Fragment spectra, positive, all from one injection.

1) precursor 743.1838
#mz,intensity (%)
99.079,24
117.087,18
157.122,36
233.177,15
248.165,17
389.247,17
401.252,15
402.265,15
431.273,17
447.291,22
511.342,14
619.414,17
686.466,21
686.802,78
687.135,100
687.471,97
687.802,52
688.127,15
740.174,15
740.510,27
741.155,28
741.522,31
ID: By mass alone: 157.122 C9H17O2+. Observed at 585 s.

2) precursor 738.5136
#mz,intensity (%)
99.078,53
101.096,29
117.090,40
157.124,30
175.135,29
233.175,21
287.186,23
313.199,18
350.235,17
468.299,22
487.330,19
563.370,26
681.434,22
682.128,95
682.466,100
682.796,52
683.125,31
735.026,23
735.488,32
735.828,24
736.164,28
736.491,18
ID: By mass alone: 101.096 C6H13O+. Observed at 572 s.

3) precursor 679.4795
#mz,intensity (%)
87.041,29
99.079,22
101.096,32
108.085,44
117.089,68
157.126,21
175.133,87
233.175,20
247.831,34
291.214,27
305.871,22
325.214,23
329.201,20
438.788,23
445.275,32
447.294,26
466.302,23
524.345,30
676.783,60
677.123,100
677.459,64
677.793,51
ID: By mass alone: 101.096 C6H13O+. Observed at 581 s.

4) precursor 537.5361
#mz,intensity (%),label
135.002,2,
161.098,3,
173.079,2,
179.071,3,
191.110,2,
193.078,2,
221.118,2,
263.091,3,
263.174,3,
281.293,24,
282.278,100,C18H36NO+
283.280,15,
283.342,2,
288.789,2,
299.307,27,
300.318,7,
305.155,3,
363.789,2,
381.189,2,
409.273,2,
479.924,2,
537.535,74,C34H69N2O2+ (precursor)
ID: [M+H]+ of C34H68N2O2; a weak lead is N-[2-(hexadecanoylamino)ethyl]hexadecanamide, CCCCCCCCCCCCCCCC(=O)NCCNC(=O)CCCCCCCCCCCCCCC or something close to it. This scan alone may not settle the call. Observed at 623 s.
Ranked candidates for C34H68N2O2 [M+H]+: 0.70 N-[2-(hexadecanoylamino)ethyl]hexadecanamide, CCCCCCCCCCCCCCCC(=O)NCCNC(=O)CCCCCCCCCCCCCCC; 0.30 none of these

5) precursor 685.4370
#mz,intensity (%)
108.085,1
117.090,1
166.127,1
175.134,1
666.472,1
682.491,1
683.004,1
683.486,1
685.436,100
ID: Ion formula C42H63NaO4P+; adduct and structure open. This ion alone may not settle the call. Observed at 605 s.

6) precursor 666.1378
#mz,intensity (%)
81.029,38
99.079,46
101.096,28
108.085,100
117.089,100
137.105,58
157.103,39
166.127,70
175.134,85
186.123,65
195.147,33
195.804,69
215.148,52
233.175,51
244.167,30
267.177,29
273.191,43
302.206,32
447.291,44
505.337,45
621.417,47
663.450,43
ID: By mass alone: 101.096 C6H13O+. Observed at 573 s.

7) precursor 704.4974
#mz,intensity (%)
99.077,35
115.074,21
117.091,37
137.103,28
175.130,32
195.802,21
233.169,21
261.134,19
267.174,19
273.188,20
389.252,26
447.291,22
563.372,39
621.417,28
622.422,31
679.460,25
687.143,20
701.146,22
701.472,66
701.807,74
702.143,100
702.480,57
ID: By mass alone: 117.091 C6H13O2+. Observed at 596 s.

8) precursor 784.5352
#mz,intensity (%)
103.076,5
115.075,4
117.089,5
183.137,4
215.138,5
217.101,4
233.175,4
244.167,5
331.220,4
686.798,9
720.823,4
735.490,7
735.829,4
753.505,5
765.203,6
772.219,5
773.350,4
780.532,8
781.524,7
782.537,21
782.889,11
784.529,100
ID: By mass alone: 115.075 C6H11O2+, 103.076 C5H11O2+. Observed at 590 s.

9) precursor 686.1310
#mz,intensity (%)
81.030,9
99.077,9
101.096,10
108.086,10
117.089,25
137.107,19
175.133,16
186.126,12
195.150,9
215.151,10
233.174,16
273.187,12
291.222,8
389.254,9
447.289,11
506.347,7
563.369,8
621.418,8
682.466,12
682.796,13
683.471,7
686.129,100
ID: By mass alone: 137.107 C8H13N2+, 101.096 C6H13O+. Observed at 583 s.

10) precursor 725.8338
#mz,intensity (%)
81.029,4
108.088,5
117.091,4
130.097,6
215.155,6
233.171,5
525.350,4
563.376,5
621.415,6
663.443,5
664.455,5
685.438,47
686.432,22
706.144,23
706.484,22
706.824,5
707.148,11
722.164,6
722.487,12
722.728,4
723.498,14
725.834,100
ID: By mass alone: 130.097 C5H12N3O+, 117.091 C6H13O2+. Observed at 608 s.

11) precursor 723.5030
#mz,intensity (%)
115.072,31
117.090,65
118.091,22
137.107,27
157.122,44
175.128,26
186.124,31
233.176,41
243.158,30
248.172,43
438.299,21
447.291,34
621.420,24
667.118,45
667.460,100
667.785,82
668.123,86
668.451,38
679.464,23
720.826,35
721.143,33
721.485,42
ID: By mass alone: 157.122 C9H17O2+, 137.107 C8H13N2+. Observed at 573 s.

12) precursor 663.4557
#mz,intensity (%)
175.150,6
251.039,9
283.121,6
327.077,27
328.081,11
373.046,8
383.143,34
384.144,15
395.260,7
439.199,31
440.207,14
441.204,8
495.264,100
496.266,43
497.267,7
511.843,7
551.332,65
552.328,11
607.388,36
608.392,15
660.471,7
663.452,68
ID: Ion formula C42H64O4P+; adduct and structure open. This scan alone may not settle the call. Observed at 603 s.

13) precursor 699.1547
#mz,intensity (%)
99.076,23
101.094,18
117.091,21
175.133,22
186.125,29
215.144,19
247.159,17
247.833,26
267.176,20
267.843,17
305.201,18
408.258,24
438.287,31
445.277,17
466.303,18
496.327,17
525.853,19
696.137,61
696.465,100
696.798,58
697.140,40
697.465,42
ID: By mass alone: 117.091 C6H13O2+. Observed at 596 s.

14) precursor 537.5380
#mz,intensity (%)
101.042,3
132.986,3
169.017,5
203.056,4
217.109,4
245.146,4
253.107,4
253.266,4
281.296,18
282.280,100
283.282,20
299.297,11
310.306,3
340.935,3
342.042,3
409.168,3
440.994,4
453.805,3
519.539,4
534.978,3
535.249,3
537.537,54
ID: Best ion formula, uncertain: C34H69N2O2+. This scan alone may not settle the call. Observed at 622 s.

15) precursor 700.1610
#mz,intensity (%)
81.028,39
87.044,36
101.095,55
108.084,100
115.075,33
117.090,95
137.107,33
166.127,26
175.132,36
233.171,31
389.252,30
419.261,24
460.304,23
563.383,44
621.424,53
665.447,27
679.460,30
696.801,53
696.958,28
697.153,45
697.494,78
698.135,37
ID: By mass alone: 137.107 C8H13N2+, 87.044 C4H7O2+. Observed at 580 s.

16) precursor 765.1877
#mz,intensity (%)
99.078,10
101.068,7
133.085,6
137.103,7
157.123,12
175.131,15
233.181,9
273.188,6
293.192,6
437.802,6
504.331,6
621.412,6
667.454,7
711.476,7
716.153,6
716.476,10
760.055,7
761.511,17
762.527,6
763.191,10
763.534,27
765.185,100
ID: Best ion formula, uncertain: C32H38NaO20+. This scan alone may not settle the call. Observed at 577 s.

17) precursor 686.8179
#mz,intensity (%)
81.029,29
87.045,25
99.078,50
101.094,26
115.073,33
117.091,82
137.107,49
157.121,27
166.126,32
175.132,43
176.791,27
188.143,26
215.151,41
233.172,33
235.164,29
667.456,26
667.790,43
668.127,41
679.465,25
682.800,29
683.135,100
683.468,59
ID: By mass alone: 137.107 C8H13N2+, 117.091 C6H13O2+. Observed at 578 s.
